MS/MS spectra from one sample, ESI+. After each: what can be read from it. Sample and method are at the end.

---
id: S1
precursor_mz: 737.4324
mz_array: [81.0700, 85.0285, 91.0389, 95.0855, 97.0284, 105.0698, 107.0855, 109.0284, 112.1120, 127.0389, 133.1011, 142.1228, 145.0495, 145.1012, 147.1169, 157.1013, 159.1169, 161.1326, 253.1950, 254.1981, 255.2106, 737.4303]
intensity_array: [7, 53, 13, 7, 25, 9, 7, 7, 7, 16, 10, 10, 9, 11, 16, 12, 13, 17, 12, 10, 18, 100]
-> Ion formula probably C39H62NO12+. What was isolated is the M+1 isotope of that ion. Retention time: 506 s.

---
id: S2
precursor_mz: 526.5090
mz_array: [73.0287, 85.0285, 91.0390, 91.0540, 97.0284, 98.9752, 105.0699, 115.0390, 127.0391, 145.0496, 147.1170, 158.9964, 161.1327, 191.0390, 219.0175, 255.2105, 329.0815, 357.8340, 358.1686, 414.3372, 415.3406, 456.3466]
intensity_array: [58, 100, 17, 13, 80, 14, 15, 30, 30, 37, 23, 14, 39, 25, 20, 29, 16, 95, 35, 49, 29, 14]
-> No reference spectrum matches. Formula: undetermined. Fragments with one fitting formula: 161.1327 C12H17+, 147.1170 C11H15+, 127.0391 C6H7O3+, 115.0390 C5H7O3+, 105.0699 C8H9+, 97.0284 C5H5O2+, 91.0540 C7H7+, 91.0390 C3H7O3+, 85.0285 C4H5O2+, 73.0287 C3H5O2+. Retention time: 505 s.

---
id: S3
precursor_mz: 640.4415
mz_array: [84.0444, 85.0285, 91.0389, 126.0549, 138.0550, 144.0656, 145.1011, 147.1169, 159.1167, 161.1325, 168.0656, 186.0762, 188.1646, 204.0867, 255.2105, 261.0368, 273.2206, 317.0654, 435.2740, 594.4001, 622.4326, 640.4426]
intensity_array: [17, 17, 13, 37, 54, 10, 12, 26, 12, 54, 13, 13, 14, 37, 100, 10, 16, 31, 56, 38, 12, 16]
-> Likely formula C35H61NO9 ([M+H]+, ion C35H62NO9+). Retention time: 509 s.
Annotated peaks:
m/z 84.0444 C4H6NO+
m/z 85.0285 C4H5O2+
m/z 91.0389 C3H7O3+
m/z 126.0549 C6H8NO2+
m/z 138.0550 C7H8NO2+
m/z 144.0656 C6H10NO3+
m/z 145.1011 C11H13+
m/z 147.1169 C11H15+
m/z 159.1167 C12H15+
m/z 161.1325 C12H17+
m/z 168.0656 C8H10NO3+
m/z 186.0762 C8H12NO4+
m/z 188.1646 C10H22NO2+
m/z 204.0867 C8H14NO5+
m/z 255.2105 C19H27+
m/z 273.2206 C19H29O+
m/z 435.2740 C25H39O6+
m/z 594.4001 C33H56NO8+
m/z 622.4326 C35H60NO8+
m/z 640.4426 precursor

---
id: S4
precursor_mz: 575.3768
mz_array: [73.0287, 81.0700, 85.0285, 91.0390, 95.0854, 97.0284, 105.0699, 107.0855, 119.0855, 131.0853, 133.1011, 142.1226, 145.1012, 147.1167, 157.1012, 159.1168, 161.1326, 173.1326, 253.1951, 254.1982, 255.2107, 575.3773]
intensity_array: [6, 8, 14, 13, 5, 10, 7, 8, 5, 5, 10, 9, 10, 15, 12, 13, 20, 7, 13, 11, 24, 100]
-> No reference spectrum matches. Formula: undetermined. Fragments with one fitting formula: 173.1326 C13H17+, 161.1326 C12H17+, 159.1168 C12H15+, 157.1012 C12H13+, 147.1167 C11H15+, 145.1012 C11H13+, 142.1226 C8H16NO+, 133.1011 C10H13+, 131.0853 C10H11+, 119.0855 C9H11+, 107.0855 C8H11+, 105.0699 C8H9+, 97.0284 C5H5O2+, 95.0854 C7H11+, 91.0390 C3H7O3+, 85.0285 C4H5O2+, 81.0700 C6H9+, 73.0287 C3H5O2+. Retention time: 506 s.

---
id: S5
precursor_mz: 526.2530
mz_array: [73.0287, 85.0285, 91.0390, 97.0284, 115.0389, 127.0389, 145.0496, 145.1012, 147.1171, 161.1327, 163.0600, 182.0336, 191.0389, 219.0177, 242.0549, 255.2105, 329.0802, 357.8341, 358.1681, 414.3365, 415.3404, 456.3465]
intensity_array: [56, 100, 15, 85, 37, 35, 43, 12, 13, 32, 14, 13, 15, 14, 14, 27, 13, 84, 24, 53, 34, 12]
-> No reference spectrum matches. Formula: undetermined. Fragments with one fitting formula: 161.1327 C12H17+, 147.1171 C11H15+, 145.1012 C11H13+, 127.0389 C6H7O3+, 115.0389 C5H7O3+, 97.0284 C5H5O2+, 91.0390 C3H7O3+, 85.0285 C4H5O2+, 73.0287 C3H5O2+. Retention time: 505 s.

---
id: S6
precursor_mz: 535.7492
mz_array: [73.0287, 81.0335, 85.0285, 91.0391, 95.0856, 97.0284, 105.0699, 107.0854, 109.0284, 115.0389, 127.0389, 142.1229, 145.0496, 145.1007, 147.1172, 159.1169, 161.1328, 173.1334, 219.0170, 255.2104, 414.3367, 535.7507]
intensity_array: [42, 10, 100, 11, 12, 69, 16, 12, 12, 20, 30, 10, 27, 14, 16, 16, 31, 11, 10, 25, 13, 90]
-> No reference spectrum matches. Formula: undetermined. Fragments with one fitting formula: 161.1328 C12H17+, 159.1169 C12H15+, 147.1172 C11H15+, 145.1007 C11H13+, 142.1229 C8H16NO+, 127.0389 C6H7O3+, 115.0389 C5H7O3+, 109.0284 C6H5O2+, 107.0854 C8H11+, 105.0699 C8H9+, 97.0284 C5H5O2+, 95.0856 C7H11+, 91.0391 C3H7O3+, 85.0285 C4H5O2+, 81.0335 C5H5O+, 73.0287 C3H5O2+. Retention time: 504 s.

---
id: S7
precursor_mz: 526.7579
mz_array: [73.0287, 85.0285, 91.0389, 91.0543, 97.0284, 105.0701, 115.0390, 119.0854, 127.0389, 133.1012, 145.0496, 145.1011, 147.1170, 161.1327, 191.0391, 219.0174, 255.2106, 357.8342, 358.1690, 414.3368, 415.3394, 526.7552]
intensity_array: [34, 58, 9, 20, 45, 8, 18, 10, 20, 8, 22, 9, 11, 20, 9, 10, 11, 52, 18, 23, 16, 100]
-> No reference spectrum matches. Formula: undetermined. Fragments with one fitting formula: 161.1327 C12H17+, 147.1170 C11H15+, 145.1011 C11H13+, 133.1012 C10H13+, 127.0389 C6H7O3+, 119.0854 C9H11+, 115.0390 C5H7O3+, 105.0701 C8H9+, 97.0284 C5H5O2+, 91.0543 C7H7+, 91.0389 C3H7O3+, 85.0285 C4H5O2+, 73.0287 C3H5O2+. Possible markers: 91.0543 (benzyl or tropylium). Retention time: 506 s.

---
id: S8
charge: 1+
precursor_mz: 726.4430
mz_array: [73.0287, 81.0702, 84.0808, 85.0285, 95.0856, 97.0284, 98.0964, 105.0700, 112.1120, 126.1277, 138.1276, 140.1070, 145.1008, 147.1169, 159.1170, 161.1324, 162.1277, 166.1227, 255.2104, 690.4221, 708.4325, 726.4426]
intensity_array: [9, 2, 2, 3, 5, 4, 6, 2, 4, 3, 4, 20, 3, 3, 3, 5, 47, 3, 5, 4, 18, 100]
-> Likely formula C38H63NO12 ([M+H]+, ion C38H64NO12+). Retention time: 500 s.
Annotated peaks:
m/z 73.0287 C3H5O2+
m/z 81.0702 C6H9+
m/z 84.0808 C5H10N+
m/z 85.0285 C4H5O2+
m/z 95.0856 C7H11+
m/z 97.0284 C5H5O2+
m/z 98.0964 C6H12N+
m/z 105.0700 C8H9+
m/z 112.1120 C7H14N+
m/z 126.1277 C8H16N+
m/z 138.1276 C9H16N+
m/z 140.1070 C8H14NO+
m/z 145.1008 C11H13+
m/z 147.1169 C11H15+
m/z 159.1170 C12H15+
m/z 161.1324 C12H17+
m/z 162.1277 C11H16N+
m/z 166.1227 C10H16NO+
m/z 255.2104 C19H27+
m/z 690.4221 C38H60NO10+
m/z 708.4325 C38H62NO11+
m/z 726.4426 precursor

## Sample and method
Sample origin: Solanum lycopersicum
MS platform: Q Exactive
Extract: methanol-water (1:1)
Material: Seedling
Time: 1 days post planting
Method: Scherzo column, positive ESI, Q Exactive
Dataset: Tomato Endophyte Positive Mode
Keywords: Tomato, Endophyte
Repository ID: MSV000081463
